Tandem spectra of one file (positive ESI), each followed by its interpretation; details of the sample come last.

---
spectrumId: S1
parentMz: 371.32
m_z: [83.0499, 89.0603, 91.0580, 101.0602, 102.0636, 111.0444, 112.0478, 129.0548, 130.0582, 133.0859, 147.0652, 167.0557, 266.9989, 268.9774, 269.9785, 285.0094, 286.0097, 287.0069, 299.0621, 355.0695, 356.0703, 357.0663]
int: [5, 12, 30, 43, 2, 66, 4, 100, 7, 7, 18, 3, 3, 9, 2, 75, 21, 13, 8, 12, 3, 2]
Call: Small ions: 129.0548 C6H9O3+, 111.0444 C6H7O2+, 101.0602 C5H9O2+, 89.0603 C4H9O2+. Formula: undetermined. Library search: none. Observed at 61.0 min.

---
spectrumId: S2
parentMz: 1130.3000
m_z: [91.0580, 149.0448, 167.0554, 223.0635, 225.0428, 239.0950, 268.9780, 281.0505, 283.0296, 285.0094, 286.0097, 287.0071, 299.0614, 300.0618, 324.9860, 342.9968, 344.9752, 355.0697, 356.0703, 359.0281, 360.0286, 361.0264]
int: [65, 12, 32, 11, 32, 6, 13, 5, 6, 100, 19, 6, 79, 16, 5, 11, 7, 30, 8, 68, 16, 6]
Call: Likely siloxane background ion. Observed at 61.2 min.

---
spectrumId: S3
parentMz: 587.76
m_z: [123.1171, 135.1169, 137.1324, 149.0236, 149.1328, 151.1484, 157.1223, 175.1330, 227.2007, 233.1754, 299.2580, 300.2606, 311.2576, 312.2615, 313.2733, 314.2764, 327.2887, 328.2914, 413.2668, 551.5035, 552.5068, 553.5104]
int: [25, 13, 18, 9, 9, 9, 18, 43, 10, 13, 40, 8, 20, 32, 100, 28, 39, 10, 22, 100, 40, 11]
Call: Small ions: 151.1484 C11H19+, 149.1328 C11H17+, 135.1169 C10H15+, 123.1171 C9H15+. Formula: undetermined. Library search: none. Observed at 61.1 min.

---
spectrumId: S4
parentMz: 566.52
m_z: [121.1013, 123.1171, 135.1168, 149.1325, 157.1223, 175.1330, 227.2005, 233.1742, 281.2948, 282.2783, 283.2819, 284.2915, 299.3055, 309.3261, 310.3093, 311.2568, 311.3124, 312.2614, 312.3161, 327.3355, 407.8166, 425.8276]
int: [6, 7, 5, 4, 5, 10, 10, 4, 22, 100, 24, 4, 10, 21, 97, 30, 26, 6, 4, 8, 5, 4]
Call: Small ions: 123.1171 C9H15+, 121.1013 C9H13+. Formula: undetermined. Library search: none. Observed at 61.0 min.

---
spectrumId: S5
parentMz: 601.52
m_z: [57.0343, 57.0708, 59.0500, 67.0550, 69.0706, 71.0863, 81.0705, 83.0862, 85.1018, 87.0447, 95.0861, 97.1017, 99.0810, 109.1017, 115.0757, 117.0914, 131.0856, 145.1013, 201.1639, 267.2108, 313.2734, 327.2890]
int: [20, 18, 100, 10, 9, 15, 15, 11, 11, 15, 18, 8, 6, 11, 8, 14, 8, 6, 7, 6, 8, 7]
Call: Small ions: 145.1013 C11H13+, 131.0856 C10H11+, 117.0914 C6H13O2+, 115.0757 C6H11O2+, 109.1017 C8H13+, 99.0810 C6H11O+, 97.1017 C7H13+, 95.0861 C7H11+, 87.0447 C4H7O2+, 85.1018 C6H13+, 83.0862 C6H11+, 81.0705 C6H9+, 71.0863 C5H11+, 69.0706 C5H9+, 67.0550 C5H7+, 59.0500 C3H7O+, 57.0343 C3H5O+. Formula: undetermined. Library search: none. Observed at 61.0 min.

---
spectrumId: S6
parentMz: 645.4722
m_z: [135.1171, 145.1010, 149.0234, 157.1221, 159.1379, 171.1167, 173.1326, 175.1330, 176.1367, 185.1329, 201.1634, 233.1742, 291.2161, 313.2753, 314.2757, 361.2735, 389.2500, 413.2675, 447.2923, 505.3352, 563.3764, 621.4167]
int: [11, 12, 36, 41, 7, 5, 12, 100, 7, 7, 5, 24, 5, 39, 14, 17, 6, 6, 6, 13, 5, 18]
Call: Small ions: 173.1326 C13H17+, 135.1171 C10H15+. Formula: undetermined. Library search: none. Observed at 61.1 min.

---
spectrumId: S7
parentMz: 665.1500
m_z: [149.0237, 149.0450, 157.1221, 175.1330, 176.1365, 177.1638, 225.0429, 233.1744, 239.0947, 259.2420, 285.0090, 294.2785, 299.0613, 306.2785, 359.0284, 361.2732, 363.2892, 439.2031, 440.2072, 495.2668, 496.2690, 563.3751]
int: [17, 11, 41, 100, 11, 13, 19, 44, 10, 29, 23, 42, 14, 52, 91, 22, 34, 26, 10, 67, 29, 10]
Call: Small ions: 149.0450 C5H9O5+. Formula: undetermined. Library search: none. Observed at 61.0 min.

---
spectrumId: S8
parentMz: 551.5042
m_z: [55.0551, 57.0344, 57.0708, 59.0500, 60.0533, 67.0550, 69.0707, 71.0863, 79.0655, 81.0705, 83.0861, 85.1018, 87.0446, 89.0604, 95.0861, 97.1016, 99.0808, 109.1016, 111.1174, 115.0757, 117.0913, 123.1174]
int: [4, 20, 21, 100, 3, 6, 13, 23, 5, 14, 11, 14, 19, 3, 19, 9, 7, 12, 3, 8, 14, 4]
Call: Small ions: 117.0913 C6H13O2+, 115.0757 C6H11O2+, 109.1016 C8H13+, 99.0808 C6H11O+, 97.1016 C7H13+, 95.0861 C7H11+, 87.0446 C4H7O2+, 85.1018 C6H13+, 83.0861 C6H11+, 81.0705 C6H9+, 71.0863 C5H11+, 69.0707 C5H9+, 67.0550 C5H7+, 59.0500 C3H7O+. Formula: undetermined. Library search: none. Observed at 61.0 min.

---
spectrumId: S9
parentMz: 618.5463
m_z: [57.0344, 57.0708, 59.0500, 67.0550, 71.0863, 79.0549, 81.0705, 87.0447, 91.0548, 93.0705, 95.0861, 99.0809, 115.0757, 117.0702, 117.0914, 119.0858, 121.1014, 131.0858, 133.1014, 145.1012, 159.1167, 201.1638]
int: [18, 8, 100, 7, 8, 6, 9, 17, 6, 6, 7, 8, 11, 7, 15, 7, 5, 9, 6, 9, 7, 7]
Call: Small ions: 131.0858 C10H11+, 121.1014 C9H13+, 119.0858 C9H11+, 117.0914 C6H13O2+, 117.0702 C9H9+, 115.0757 C6H11O2+, 99.0809 C6H11O+, 95.0861 C7H11+, 93.0705 C7H9+, 91.0548 C7H7+, 87.0447 C4H7O2+, 81.0705 C6H9+, 79.0549 C6H7+, 71.0863 C5H11+, 67.0550 C5H7+, 59.0500 C3H7O+. Formula: undetermined. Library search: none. Observed at 61.0 min.

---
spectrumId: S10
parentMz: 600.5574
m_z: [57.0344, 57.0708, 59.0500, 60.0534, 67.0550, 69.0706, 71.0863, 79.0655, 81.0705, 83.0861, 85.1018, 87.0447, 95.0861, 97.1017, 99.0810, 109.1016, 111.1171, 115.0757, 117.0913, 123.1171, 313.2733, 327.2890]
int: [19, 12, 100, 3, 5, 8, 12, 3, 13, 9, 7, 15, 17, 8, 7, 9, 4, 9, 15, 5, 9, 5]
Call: Small ions: 123.1171 C9H15+, 117.0913 C6H13O2+, 115.0757 C6H11O2+, 109.1016 C8H13+, 99.0810 C6H11O+, 97.1017 C7H13+, 95.0861 C7H11+, 87.0447 C4H7O2+, 85.1018 C6H13+, 83.0861 C6H11+, 81.0705 C6H9+, 71.0863 C5H11+, 69.0706 C5H9+, 67.0550 C5H7+, 59.0500 C3H7O+. Formula: undetermined. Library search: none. Observed at 61.2 min.

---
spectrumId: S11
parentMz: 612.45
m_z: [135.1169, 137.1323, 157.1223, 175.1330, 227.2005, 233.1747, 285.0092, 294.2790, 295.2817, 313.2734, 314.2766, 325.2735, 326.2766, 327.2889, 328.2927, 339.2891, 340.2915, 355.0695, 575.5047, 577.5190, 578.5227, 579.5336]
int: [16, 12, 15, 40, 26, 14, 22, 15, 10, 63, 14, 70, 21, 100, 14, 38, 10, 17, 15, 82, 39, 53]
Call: Small ions: 135.1169 C10H15+. Formula: undetermined. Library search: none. Observed at 61.0 min.

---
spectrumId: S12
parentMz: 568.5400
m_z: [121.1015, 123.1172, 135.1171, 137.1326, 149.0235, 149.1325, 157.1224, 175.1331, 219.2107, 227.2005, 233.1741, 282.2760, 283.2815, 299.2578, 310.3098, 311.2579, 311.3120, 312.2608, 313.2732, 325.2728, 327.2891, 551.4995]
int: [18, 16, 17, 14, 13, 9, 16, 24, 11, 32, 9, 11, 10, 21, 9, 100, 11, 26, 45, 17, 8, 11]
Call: Small ions: 149.1325 C11H17+, 137.1326 C10H17+, 135.1171 C10H15+, 123.1172 C9H15+, 121.1015 C9H13+. Formula: undetermined. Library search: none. Observed at 61.1 min.

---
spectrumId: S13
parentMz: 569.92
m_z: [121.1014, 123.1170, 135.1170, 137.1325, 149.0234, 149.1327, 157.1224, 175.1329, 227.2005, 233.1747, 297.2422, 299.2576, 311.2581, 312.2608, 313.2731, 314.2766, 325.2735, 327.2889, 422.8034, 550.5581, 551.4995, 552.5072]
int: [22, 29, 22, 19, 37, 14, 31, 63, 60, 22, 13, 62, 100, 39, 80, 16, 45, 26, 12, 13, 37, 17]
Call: Small ions: 149.1327 C11H17+, 137.1325 C10H17+, 135.1170 C10H15+, 123.1170 C9H15+, 121.1014 C9H13+. Formula: undetermined. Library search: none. Observed at 61.0 min.

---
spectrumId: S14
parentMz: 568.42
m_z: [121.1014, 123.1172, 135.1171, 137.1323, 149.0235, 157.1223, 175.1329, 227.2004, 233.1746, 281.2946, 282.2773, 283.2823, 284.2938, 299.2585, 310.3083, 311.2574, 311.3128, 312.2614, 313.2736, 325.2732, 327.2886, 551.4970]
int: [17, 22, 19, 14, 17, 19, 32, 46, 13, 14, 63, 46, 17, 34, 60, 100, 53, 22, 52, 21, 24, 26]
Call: Small ions: 135.1171 C10H15+, 123.1172 C9H15+, 121.1014 C9H13+. Formula: undetermined. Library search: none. Observed at 61.0 min.

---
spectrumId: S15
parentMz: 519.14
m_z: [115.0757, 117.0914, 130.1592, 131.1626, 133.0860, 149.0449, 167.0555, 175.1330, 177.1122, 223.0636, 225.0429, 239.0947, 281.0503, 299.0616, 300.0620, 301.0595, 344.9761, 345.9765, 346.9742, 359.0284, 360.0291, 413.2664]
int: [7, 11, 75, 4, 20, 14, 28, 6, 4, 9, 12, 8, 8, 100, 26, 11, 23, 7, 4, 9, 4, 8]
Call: Small ions: 130.1592 C8H20N+, 117.0914 C6H13O2+, 115.0757 C6H11O2+. Formula: undetermined. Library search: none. Observed at 61.0 min.

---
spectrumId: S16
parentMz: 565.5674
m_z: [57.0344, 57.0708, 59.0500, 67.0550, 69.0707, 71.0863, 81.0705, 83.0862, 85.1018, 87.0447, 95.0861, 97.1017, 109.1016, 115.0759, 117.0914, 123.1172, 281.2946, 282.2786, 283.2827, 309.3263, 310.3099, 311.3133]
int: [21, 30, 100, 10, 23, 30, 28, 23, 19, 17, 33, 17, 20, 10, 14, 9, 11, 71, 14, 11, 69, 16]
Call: Small ions: 123.1172 C9H15+, 117.0914 C6H13O2+, 115.0759 C6H11O2+, 109.1016 C8H13+, 97.1017 C7H13+, 95.0861 C7H11+, 87.0447 C4H7O2+, 85.1018 C6H13+, 83.0862 C6H11+, 81.0705 C6H9+, 71.0863 C5H11+, 69.0707 C5H9+, 67.0550 C5H7+, 59.0500 C3H7O+. Formula: undetermined. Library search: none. Observed at 61.0 min.

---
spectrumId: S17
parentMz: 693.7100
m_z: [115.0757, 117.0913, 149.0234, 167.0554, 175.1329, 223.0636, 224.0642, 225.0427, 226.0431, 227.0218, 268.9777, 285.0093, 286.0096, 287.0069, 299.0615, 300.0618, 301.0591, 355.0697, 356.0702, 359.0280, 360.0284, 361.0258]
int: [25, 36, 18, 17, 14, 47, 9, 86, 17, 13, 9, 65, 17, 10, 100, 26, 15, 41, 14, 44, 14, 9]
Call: Small ions: 117.0913 C6H13O2+, 115.0757 C6H11O2+. Formula: undetermined. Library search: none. Observed at 61.0 min.

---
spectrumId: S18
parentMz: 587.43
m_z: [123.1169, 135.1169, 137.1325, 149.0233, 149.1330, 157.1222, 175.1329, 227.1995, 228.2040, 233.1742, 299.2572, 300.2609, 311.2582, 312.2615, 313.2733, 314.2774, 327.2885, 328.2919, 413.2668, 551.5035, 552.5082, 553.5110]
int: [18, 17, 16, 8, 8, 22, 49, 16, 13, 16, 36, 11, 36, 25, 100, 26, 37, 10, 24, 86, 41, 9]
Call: Small ions: 149.1330 C11H17+, 137.1325 C10H17+, 135.1169 C10H15+, 123.1169 C9H15+. Formula: undetermined. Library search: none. Observed at 61.1 min.

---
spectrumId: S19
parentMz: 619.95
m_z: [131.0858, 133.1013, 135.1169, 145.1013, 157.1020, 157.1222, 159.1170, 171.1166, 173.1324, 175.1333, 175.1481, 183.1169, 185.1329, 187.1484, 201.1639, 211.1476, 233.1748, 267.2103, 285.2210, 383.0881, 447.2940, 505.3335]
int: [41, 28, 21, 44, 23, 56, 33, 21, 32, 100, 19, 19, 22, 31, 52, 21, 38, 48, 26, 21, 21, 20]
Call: Small ions: 159.1170 C12H15+, 157.1020 C12H13+, 145.1013 C11H13+, 135.1169 C10H15+, 131.0858 C10H11+. Formula: undetermined. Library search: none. Observed at 61.1 min.

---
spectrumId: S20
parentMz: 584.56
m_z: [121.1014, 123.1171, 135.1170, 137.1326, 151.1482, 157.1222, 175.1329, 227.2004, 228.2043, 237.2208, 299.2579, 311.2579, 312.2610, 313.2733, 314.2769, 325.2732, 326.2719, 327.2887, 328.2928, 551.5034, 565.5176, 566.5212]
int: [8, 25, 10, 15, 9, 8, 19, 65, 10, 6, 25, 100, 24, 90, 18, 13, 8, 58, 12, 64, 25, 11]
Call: Small ions: 151.1482 C11H19+, 137.1326 C10H17+, 135.1170 C10H15+, 123.1171 C9H15+, 121.1014 C9H13+. Formula: undetermined. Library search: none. Observed at 61.0 min.

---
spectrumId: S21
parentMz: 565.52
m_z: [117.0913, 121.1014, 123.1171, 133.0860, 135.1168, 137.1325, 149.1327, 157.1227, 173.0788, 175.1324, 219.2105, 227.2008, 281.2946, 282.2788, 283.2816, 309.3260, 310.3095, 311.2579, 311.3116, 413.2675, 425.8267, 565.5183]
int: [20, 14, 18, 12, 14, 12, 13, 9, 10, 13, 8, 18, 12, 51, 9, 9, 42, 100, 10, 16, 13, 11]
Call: Small ions: 157.1227 C9H17O2+, 149.1327 C11H17+, 137.1325 C10H17+, 135.1168 C10H15+, 123.1171 C9H15+, 121.1014 C9H13+, 117.0913 C6H13O2+. Formula: undetermined. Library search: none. Observed at 61.1 min.

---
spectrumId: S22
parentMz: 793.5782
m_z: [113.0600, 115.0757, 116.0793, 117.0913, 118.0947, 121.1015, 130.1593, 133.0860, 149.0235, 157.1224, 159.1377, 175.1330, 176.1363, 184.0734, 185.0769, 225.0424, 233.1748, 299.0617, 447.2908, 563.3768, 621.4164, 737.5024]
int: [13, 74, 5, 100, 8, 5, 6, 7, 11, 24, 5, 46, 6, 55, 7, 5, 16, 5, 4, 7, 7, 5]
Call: Small ions: 130.1593 C8H20N+, 117.0913 C6H13O2+, 115.0757 C6H11O2+, 113.0600 C6H9O2+. Formula: undetermined. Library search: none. Observed at 61.1 min.

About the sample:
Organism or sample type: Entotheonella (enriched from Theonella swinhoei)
Instrument: Q Exactive
Data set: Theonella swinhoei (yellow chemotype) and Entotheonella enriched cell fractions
